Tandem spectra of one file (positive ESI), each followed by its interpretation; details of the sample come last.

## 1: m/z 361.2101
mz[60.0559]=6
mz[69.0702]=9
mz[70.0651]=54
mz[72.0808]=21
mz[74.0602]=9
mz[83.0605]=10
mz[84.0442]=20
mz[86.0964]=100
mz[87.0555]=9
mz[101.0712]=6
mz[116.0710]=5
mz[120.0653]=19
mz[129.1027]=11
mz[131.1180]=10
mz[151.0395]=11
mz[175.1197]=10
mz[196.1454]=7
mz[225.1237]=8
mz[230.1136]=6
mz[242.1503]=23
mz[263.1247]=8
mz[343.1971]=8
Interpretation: By mass alone: 131.1180 C6H15N2O+, 129.1027 C6H13N2O+, 120.0653 C4H10NO3+, 116.0710 C5H10NO2+, 101.0712 C4H9N2O+, 87.0555 C3H7N2O+, 86.0964 C5H12N+, 84.0442 C4H6NO+, 83.0605 C4H7N2+, 74.0602 C3H8NO+, 72.0808 C4H10N+, 70.0651 C4H8N+, 69.0702 C5H9+. It comes off at 2.0 min.

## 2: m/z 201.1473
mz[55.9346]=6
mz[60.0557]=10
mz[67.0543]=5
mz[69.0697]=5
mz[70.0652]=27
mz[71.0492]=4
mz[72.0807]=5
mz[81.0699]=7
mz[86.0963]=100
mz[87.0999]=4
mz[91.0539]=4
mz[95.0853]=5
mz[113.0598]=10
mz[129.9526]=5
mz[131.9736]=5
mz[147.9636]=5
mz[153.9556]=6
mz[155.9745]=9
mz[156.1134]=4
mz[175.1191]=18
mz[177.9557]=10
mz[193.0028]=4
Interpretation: By mass alone: 113.0598 C6H9O2+, 95.0853 C7H11+, 81.0699 C6H9+, 67.0543 C5H7+. It comes off at 2.7 min.

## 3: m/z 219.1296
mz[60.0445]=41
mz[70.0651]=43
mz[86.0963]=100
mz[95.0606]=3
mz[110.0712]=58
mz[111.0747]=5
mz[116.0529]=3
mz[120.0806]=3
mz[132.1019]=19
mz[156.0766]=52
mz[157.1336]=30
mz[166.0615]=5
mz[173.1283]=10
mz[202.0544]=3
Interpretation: The ion at 110.0712 would be the monomer if this is a proton-bound dimer. It comes off at 2.1 min.

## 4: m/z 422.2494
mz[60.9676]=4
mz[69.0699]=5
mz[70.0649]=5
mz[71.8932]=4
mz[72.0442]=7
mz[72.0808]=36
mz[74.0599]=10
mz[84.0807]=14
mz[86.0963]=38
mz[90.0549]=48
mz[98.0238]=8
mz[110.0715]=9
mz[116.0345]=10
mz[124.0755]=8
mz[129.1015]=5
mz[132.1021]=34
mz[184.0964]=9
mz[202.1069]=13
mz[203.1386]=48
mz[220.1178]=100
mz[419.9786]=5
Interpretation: By mass alone: 132.1021 C6H14NO2+, 124.0755 C7H10NO+, 116.0345 C4H6NO3+, 110.0715 C5H8N3+, 98.0238 C4H4NO2+, 90.0549 C3H8NO2+, 86.0963 C5H12N+, 84.0807 C5H10N+, 74.0599 C3H8NO+, 72.0808 C4H10N+, 72.0442 C3H6NO+, 70.0649 C4H8N+, 69.0699 C5H9+. Formula candidates: C18H36N3O8+ (92% of fragment height). It comes off at 2.3 min.

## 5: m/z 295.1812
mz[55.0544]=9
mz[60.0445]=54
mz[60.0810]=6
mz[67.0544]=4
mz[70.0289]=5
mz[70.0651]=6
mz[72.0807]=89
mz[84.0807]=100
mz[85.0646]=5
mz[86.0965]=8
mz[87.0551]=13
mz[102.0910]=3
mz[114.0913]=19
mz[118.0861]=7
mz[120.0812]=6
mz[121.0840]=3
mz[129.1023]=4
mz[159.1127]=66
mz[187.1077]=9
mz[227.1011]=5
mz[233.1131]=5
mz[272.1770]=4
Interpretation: By mass alone: 159.1127 C7H15N2O2+, 120.0812 C8H10N+, 118.0861 C5H12NO2+, 114.0913 C6H12NO+, 87.0551 C3H7N2O+, 86.0965 C5H12N+, 85.0646 C5H9O+, 84.0807 C5H10N+, 72.0807 C4H10N+, 70.0651 C4H8N+, 60.0810 C3H10N+, 60.0445 C2H6NO+, 55.0544 C4H7+. It comes off at 2.2 min.

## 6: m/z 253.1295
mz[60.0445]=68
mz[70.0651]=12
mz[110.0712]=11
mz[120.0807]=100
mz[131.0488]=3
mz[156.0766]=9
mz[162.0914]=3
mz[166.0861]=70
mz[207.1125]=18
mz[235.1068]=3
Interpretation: Best ion formula, uncertain: C11H17N4O3+. The call may need more than this one scan. Confidence 0.69. It comes off at 2.7 min.
Peak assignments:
  166.0861 = C9H12NO2+
  156.0766 = C6H10N3O2+
  120.0807 = C8H10N+
  110.0712 = C5H8N3+
  70.0651 = C4H8N+
  60.0445 = C2H6NO+
Candidates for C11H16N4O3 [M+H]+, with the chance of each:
  Pro-His, O=C(O)C(Cc1cnc[nH]1)NC(=O)C1CCCN1 0.48
  none of these 0.52

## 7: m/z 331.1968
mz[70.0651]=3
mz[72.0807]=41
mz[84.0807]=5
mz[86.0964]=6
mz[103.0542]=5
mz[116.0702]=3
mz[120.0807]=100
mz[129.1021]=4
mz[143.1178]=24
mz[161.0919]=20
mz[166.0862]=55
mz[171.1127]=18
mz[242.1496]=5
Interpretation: Best ion formula, uncertain: C14H27N4O5+. Confidence 0.54. It comes off at 1.4 min.
Peak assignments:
  242.1496 = C11H20N3O3+
  171.1127 = C8H15N2O2+
  166.0862 = C9H12NO2+
  161.0919 = C6H13N2O3+
  143.1178 = C7H15N2O+
  120.0807 = C8H10N+
  103.0542 = C8H7+
  86.0964 = C5H12N+
  84.0807 = C5H10N+
  72.0807 = C4H10N+

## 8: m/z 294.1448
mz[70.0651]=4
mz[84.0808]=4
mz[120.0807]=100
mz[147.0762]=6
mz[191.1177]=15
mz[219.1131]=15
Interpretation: Likely Phe-Ala-Gly, CC(NC(=O)C(N)Cc1ccccc1)C(=O)NCC(=O)O or a close isomer (C14H19N3O4, [M+H]+). Likely class: Polypeptides. Confidence 0.77. It comes off at 2.1 min.
Peak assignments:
  219.1131 = C12H15N2O2+
  191.1177 = C11H15N2O+
  147.0762 = C5H11N2O3+
  120.0807 = C8H10N+
Candidates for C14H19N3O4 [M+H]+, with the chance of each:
  Phe-Ala-Gly, CC(NC(=O)C(N)Cc1ccccc1)C(=O)NCC(=O)O 0.77
  none of these 0.23

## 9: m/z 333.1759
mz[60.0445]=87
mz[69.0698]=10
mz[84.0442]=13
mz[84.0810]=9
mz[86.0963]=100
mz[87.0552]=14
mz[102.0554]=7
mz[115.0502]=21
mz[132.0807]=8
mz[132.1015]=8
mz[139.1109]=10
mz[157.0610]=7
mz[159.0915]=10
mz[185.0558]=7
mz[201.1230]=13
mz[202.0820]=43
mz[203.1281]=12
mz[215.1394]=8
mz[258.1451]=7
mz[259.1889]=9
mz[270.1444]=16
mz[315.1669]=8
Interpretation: [M+H]+ of C13H24N4O6; a weak lead is Ser-Asn-Ile, CCC(C)C(NC(=O)C(CC(N)=O)NC(=O)C(N)CO)C(=O)O or something close to it. Likely class: Carboxylic acids and derivatives. Confidence 0.51. It comes off at 2.1 min.
Peak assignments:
  315.1669 = C13H23N4O5+
  270.1444 = C12H20N3O4+
  258.1451 = C11H20N3O4+
  215.1394 = C10H19N2O3+
  202.0820 = C7H12N3O4+
  201.1230 = C9H17N2O3+
  185.0558 = C7H9N2O4+
  159.0915 = C10H11N2+
  157.0610 = C6H9N2O3+
  139.1109 = C9H15O+
  132.1015 = C6H14NO2+
  132.0807 = C9H10N+
  115.0502 = C4H7N2O2+
  102.0554 = C4H8NO2+
  87.0552 = C3H7N2O+
  86.0963 = C5H12N+
  84.0810 = C5H10N+
  84.0442 = C4H6NO+
  69.0698 = C5H9+
  60.0445 = C2H6NO+
Candidates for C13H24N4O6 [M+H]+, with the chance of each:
  Ser-Asn-Ile, CCC(C)C(NC(=O)C(CC(N)=O)NC(=O)C(N)CO)C(=O)O 0.19
  Ser-Asn-Leu, CC(C)CC(NC(=O)C(CC(N)=O)NC(=O)C(N)CO)C(=O)O 0.04
  none of these 0.77

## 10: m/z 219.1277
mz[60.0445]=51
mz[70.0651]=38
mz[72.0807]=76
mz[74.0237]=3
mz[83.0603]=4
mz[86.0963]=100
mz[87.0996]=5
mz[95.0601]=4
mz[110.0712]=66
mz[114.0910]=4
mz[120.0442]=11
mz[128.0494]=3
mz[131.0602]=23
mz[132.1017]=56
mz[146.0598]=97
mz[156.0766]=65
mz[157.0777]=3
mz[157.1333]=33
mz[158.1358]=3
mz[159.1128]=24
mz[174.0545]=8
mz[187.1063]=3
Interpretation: By mass alone: 157.1333 C8H17N2O+, 86.0963 C5H12N+, 72.0807 C4H10N+, 70.0651 C4H8N+, 60.0445 C2H6NO+. It comes off at 2.5 min.

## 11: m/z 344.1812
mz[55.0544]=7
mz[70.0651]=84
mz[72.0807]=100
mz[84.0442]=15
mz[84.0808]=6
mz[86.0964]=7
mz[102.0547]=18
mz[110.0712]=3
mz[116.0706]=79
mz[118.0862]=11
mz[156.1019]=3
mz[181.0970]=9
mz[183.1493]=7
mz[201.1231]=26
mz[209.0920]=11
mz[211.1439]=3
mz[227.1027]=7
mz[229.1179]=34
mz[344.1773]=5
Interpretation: [M+H]+ of C15H25N3O6; a weak lead is Glu-Val-Pro, CC(C)C(NC(=O)C(N)CCC(=O)O)C(=O)N1CCCC1C(=O)O or something close to it. Likely class: Carboxylic acids and derivatives. Confidence 0.58. It comes off at 1.5 min.
Peak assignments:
  344.1773 = C15H26N3O6+ precursor
  229.1179 = C10H17N2O4+
  227.1027 = C10H15N2O4+
  209.0920 = C10H13N2O3+
  201.1231 = C9H17N2O3+
  183.1493 = C10H19N2O+
  181.0970 = C9H13N2O2+
  118.0862 = C5H12NO2+
  116.0706 = C5H10NO2+
  102.0547 = C4H8NO2+
  86.0964 = C5H12N+
  84.0808 = C5H10N+
  84.0442 = C4H6NO+
  72.0807 = C4H10N+
  70.0651 = C4H8N+
  55.0544 = C4H7+
Candidates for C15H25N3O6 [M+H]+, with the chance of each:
  Glu-Val-Pro, CC(C)C(NC(=O)C(N)CCC(=O)O)C(=O)N1CCCC1C(=O)O 0.58
  Val-Glu-Pro, CC(C)C(N)C(=O)NC(CCC(=O)O)C(=O)N1CCCC1C(=O)O 0.04
  Pro-Glu-Val, CC(C)C(NC(=O)C(CCC(=O)O)NC(=O)C1CCCN1)C(=O)O 0.04
  none of these 0.34

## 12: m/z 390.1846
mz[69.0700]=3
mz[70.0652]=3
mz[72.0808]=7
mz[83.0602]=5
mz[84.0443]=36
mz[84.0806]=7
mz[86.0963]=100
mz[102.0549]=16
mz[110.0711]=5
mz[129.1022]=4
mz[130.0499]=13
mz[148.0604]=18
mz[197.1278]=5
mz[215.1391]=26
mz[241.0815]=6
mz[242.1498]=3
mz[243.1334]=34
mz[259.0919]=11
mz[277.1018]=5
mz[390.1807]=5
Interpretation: [M+H]+ of C16H27N3O8; a weak lead is Leu-Glu-Glu, CC(C)CC(N)C(=O)NC(CCC(=O)O)C(=O)NC(CCC(=O)O)C(=O)O or something close to it. Likely class: Polypeptides. Confidence 0.52. It comes off at 1.4 min.
Peak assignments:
  277.1018 = C10H17N2O7+
  259.0919 = C10H15N2O6+
  243.1334 = C11H19N2O4+
  241.0815 = C10H13N2O5+
  215.1391 = C10H19N2O3+
  197.1278 = C10H17N2O2+
  148.0604 = C5H10NO4+
  130.0499 = C5H8NO3+
  129.1022 = C6H13N2O+
  110.0711 = C5H8N3+
  102.0549 = C4H8NO2+
  86.0963 = C5H12N+
  84.0806 = C5H10N+
  84.0443 = C4H6NO+
  83.0602 = C4H7N2+
  72.0808 = C4H10N+
Candidates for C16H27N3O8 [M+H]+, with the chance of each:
  Leu-Glu-Glu, CC(C)CC(N)C(=O)NC(CCC(=O)O)C(=O)NC(CCC(=O)O)C(=O)O 0.40
  Ile-Glu-Glu, CCC(C)C(N)C(=O)NC(CCC(=O)O)C(=O)NC(CCC(=O)O)C(=O)O 0.06
  none of these 0.54

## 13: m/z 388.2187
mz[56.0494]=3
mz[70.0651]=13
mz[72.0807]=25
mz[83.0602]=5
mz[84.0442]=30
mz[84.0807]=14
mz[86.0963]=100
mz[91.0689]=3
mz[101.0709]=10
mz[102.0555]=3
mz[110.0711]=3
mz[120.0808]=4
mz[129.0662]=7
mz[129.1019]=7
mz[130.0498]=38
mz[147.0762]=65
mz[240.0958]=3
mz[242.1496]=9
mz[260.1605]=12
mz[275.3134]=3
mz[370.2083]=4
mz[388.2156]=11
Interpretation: [M+H]+ of C16H29N5O6; a weak lead is Gln-Leu-Gln, CC(C)CC(NC(=O)C(N)CCC(N)=O)C(=O)NC(CCC(N)=O)C(=O)O or something close to it. Likely class: Polypeptides. Confidence 0.51. It comes off at 2.3 min.
Peak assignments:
  388.2156 = C16H30N5O6+ precursor
  370.2083 = C16H28N5O5+
  260.1605 = C11H22N3O4+
  242.1496 = C11H20N3O3+
  147.0762 = C5H11N2O3+
  130.0498 = C5H8NO3+
  129.1019 = C6H13N2O+
  129.0662 = C5H9N2O2+
  101.0709 = C4H9N2O+
  86.0963 = C5H12N+
  84.0807 = C5H10N+
  84.0442 = C4H6NO+
  83.0602 = C4H7N2+
  72.0807 = C4H10N+
  70.0651 = C4H8N+

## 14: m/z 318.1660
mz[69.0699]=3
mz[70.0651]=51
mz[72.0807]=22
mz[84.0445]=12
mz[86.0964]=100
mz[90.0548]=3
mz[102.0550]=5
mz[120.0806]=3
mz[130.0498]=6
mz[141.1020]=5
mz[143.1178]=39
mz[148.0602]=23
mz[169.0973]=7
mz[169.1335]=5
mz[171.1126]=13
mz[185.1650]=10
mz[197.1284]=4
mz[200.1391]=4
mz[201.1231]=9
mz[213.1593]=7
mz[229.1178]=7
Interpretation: [M+H]+ of C13H23N3O6; a weak lead is Leu-Gly-Glu, CC(C)CC(N)C(=O)NCC(=O)NC(CCC(=O)O)C(=O)O or something close to it. Likely class: Polypeptides. Confidence 0.51. It comes off at 2.0 min.
Peak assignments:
  229.1178 = C10H17N2O4+
  213.1593 = C11H21N2O2+
  201.1231 = C9H17N2O3+
  200.1391 = C9H18N3O2+
  185.1650 = C10H21N2O+
  171.1126 = C8H15N2O2+
  169.1335 = C9H17N2O+
  169.0973 = C8H13N2O2+
  148.0602 = C5H10NO4+
  143.1178 = C7H15N2O+
  141.1020 = C7H13N2O+
  130.0498 = C5H8NO3+
  102.0550 = C4H8NO2+
  86.0964 = C5H12N+
  84.0445 = C4H6NO+
  72.0807 = C4H10N+
  70.0651 = C4H8N+

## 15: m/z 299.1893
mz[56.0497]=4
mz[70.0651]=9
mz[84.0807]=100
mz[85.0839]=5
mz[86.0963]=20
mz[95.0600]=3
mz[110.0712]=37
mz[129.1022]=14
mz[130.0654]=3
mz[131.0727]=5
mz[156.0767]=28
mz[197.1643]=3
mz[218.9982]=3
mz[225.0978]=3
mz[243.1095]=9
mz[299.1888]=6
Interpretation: By mass alone: 129.1022 C6H13N2O+, 110.0712 C5H8N3+, 86.0963 C5H12N+, 84.0807 C5H10N+, 70.0651 C4H8N+. It comes off at 2.8 min.

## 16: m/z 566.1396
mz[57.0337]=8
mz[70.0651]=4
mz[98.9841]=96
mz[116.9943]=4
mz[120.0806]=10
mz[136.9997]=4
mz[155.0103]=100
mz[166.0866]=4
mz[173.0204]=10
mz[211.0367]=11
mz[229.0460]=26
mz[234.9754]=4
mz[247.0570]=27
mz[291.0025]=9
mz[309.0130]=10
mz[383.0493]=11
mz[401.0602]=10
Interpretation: By mass alone: 120.0806 C8H10N+, 57.0337 C3H5O+. It comes off at 1.5 min.

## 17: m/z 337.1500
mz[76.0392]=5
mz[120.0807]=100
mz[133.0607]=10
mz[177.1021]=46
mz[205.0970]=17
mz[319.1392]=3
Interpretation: [M+H]+ of C15H20N4O5; a weak lead is NCC(=O)NC(Cc1ccccc1)C(=O)NCC(=O)NCC(=O)O or something close to it. Likely class: Polypeptides. Confidence 0.68. It comes off at 2.8 min.
Peak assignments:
  205.0970 = C11H13N2O2+
  177.1021 = C10H13N2O+
  133.0607 = C4H9N2O3+
  120.0807 = C8H10N+
  76.0392 = C2H6NO2+
Candidates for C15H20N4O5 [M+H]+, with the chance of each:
  NCC(=O)NC(Cc1ccccc1)C(=O)NCC(=O)NCC(=O)O 0.68
  none of these 0.32

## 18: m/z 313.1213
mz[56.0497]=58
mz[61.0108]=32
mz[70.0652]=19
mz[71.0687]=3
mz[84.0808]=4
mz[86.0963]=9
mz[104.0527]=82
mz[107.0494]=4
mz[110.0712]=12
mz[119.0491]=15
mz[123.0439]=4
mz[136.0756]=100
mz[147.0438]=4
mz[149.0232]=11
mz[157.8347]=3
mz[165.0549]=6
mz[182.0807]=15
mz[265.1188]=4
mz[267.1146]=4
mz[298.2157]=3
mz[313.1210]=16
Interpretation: Likely Methionyl-tyrosine, CSCCC(N)C(=O)NC(Cc1ccc(O)cc1)C(=O)O or a close isomer (C14H20N2O4S, [M+H]+). Likely class: Carboxylic acids and derivatives. Confidence 0.74. It comes off at 2.7 min.
Peak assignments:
  313.1210 = C14H21N2O4S+ precursor
  265.1188 = C13H17N2O4+
  182.0807 = C9H12NO3+
  165.0549 = C9H9O3+
  149.0232 = C8H5O3+
  147.0438 = C9H7O2+
  136.0756 = C8H10NO+
  123.0439 = C7H7O2+
  119.0491 = C8H7O+
  107.0494 = C7H7O+
  104.0527 = C4H10NS+
  86.0963 = C5H12N+
  70.0652 = C4H8N+
  61.0108 = C2H5S+
  56.0497 = C3H6N+
Candidates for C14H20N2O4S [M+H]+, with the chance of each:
  Methionyl-tyrosine, CSCCC(N)C(=O)NC(Cc1ccc(O)cc1)C(=O)O 0.74
  Tyr-Met, CSCCC(NC(=O)C(N)Cc1ccc(O)cc1)C(=O)O 0.03
  none of these 0.23

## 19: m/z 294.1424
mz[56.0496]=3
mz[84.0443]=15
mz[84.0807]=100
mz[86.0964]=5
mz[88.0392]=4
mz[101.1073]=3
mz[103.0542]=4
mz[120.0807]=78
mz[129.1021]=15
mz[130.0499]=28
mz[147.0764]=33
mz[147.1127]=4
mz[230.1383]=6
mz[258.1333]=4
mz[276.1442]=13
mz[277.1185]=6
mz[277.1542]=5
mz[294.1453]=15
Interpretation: By mass alone: 147.0764 C5H11N2O3+, 130.0499 C5H8NO3+, 129.1021 C6H13N2O+, 120.0807 C8H10N+, 86.0964 C5H12N+, 84.0807 C5H10N+, 84.0443 C4H6NO+. Formula candidates: C12H21N3NaO4+ (85% of fragment height). It comes off at 1.1 min.

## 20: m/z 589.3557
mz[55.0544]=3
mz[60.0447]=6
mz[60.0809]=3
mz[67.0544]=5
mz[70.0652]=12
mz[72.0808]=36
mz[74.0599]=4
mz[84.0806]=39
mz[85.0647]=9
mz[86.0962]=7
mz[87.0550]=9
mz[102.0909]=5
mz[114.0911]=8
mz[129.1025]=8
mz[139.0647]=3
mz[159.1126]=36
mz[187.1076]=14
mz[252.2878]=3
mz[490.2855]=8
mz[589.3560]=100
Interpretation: Best ion formula, uncertain: C26H49N6O9+. Another ion of the same compound would help confirm this. Confidence 0.57. It comes off at 2.2 min.
Peak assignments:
  589.3560 = C26H49N6O9+ precursor
  490.2855 = C21H40N5O8+
  187.1076 = C8H15N2O3+
  159.1126 = C7H15N2O2+
  129.1025 = C6H13N2O+
  114.0911 = C6H12NO+
  102.0909 = C5H12NO+
  87.0550 = C3H7N2O+
  86.0962 = C5H12N+
  85.0647 = C5H9O+
  84.0806 = C5H10N+
  74.0599 = C3H8NO+
  72.0808 = C4H10N+
  70.0652 = C4H8N+
  67.0544 = C5H7+
  60.0809 = C3H10N+
  60.0447 = C2H6NO+
  55.0544 = C4H7+

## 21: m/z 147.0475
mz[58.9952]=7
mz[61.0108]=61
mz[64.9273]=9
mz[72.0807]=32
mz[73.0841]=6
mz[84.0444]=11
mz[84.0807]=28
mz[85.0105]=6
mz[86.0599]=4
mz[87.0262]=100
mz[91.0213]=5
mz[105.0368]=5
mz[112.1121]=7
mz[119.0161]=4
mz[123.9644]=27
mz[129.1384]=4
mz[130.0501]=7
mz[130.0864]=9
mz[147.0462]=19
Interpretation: Precursor loses C2H4O2 to 87.0262. By mass alone: 84.0444 C4H6NO+. It comes off at 1.3 min.

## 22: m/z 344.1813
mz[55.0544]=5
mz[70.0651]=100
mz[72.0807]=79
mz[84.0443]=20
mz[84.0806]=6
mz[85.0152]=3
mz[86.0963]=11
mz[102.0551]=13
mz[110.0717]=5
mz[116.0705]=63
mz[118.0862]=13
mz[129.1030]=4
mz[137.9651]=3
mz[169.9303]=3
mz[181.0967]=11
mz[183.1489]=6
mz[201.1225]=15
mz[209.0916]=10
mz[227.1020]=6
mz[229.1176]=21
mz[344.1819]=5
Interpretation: [M+H]+ of C15H25N3O6; a weak lead is Glu-Val-Pro, CC(C)C(NC(=O)C(N)CCC(=O)O)C(=O)N1CCCC1C(=O)O or something close to it. Likely class: Carboxylic acids and derivatives. Confidence 0.58. It comes off at 2.2 min.
Peak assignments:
  344.1819 = C15H26N3O6+ precursor
  229.1176 = C10H17N2O4+
  227.1020 = C10H15N2O4+
  209.0916 = C10H13N2O3+
  201.1225 = C9H17N2O3+
  183.1489 = C10H19N2O+
  181.0967 = C9H13N2O2+
  118.0862 = C5H12NO2+
  116.0705 = C5H10NO2+
  110.0717 = C5H8N3+
  102.0551 = C4H8NO2+
  86.0963 = C5H12N+
  84.0806 = C5H10N+
  84.0443 = C4H6NO+
  72.0807 = C4H10N+
  70.0651 = C4H8N+
  55.0544 = C4H7+
Candidates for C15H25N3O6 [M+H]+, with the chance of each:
  Glu-Val-Pro, CC(C)C(NC(=O)C(N)CCC(=O)O)C(=O)N1CCCC1C(=O)O 0.58
  Val-Glu-Pro, CC(C)C(N)C(=O)NC(CCC(=O)O)C(=O)N1CCCC1C(=O)O 0.04
  Pro-Glu-Val, CC(C)C(NC(=O)C(CCC(=O)O)NC(=O)C1CCCN1)C(=O)O 0.04
  none of these 0.34

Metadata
Sample origin: Mus musculus
Instrument: Q Exactive
Study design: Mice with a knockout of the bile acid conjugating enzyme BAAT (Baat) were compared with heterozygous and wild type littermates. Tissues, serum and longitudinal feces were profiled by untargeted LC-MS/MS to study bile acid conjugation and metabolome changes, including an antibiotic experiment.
This injection: material: jejunum; extract: 70% methanol; genotype: Baat knockout
Project: BAAT knockout mouse metabolome
